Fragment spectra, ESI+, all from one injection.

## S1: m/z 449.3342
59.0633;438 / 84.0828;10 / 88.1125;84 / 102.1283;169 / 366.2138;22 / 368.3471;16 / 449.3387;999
Small ions: 102.1283 C6H16N+, 88.1125 C5H14N+. It comes off at 11.1 min.

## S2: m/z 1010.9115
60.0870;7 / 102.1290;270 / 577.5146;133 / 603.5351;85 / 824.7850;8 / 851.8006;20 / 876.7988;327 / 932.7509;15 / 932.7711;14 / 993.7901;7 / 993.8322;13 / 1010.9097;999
Best ion formula, uncertain: C65H120NO6+. It comes off at 10.5 min.
Assigned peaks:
  1010.9097 C65H120NO6+ precursor
  876.7988 C55H106NO6+
  603.5351 C39H71O4+

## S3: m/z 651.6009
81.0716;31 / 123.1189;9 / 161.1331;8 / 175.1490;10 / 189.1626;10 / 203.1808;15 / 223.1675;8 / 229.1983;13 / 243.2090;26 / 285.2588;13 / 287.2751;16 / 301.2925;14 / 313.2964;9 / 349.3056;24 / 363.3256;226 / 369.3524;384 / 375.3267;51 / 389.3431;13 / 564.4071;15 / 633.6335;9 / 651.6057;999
Tentatively the lipid CE 18:1 (C45H78O2, [M+H]+). It comes off at 10.9 min.
Assigned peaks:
  651.6057 C45H79O2+ precursor
  375.3267 C25H43O2+
  369.3524 C27H45+
  363.3256 C24H43O2+
  287.2751 C21H35+

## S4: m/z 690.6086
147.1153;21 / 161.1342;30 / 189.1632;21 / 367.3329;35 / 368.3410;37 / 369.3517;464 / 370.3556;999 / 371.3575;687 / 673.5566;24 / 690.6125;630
Best ion formula, uncertain: C47H78NO2+. The selected precursor is its M+2 isotope peak. It comes off at 10.4 min.

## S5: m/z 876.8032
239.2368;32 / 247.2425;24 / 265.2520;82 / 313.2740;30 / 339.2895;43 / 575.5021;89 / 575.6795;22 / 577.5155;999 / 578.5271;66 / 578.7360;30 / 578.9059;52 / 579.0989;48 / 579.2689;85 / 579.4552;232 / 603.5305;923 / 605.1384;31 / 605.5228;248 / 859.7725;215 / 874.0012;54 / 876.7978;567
The ion is C55H106NO6+. A better scan would help confirm this. It comes off at 10.5 min.

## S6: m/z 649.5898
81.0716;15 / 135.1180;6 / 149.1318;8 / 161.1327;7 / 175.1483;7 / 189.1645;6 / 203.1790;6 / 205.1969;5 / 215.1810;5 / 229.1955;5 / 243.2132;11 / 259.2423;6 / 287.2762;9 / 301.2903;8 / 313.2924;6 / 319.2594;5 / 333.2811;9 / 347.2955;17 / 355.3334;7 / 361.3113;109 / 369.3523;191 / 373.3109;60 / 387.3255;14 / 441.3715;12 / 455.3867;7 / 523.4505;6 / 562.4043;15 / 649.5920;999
Tentatively the lipid CE 18:2 (C45H76O2, [M+H]+). It comes off at 10.7 min.
Assigned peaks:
  649.5920 C45H77O2+ precursor
  441.3715 C30H49O2+
  387.3255 C26H43O2+
  373.3109 C25H41O2+
  369.3523 C27H45+
  361.3113 C24H41O2+
  347.2955 C23H39O2+
  333.2811 C22H37O2+
  301.2903 C22H37+
  287.2762 C21H35+
  243.2132 C18H27+

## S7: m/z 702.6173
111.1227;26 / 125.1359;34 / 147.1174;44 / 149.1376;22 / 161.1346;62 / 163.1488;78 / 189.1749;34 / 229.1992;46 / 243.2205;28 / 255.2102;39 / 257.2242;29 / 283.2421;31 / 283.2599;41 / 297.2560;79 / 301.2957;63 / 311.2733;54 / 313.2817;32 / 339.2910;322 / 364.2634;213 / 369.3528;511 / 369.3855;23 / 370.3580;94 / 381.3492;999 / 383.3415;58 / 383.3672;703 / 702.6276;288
The ion is C48H80NO2+. Class: Steroids and steroid derivatives. A better scan would help confirm this. It comes off at 10.5 min.
Assigned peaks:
  702.6276 C48H80NO2+ precursor
  383.3672 C28H47+
  369.3528 C27H45+
  364.2634 C25H34NO+
  339.2910 C24H37N+•
  311.2733 C23H35+
  163.1488 C12H19+
  147.1174 C11H15+

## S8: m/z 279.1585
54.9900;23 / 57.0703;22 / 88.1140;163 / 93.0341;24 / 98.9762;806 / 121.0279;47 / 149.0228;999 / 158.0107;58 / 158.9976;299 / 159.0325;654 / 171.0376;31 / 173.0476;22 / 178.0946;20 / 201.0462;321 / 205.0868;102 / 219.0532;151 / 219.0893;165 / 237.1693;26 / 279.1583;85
Likely calcium adduct ion: CaC10H27N2O4+. It comes off at 11.0 min.

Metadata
Run details: run type: pooled QC; method: reversed-phase LC-MS, positive mode, QTOF
Dataset: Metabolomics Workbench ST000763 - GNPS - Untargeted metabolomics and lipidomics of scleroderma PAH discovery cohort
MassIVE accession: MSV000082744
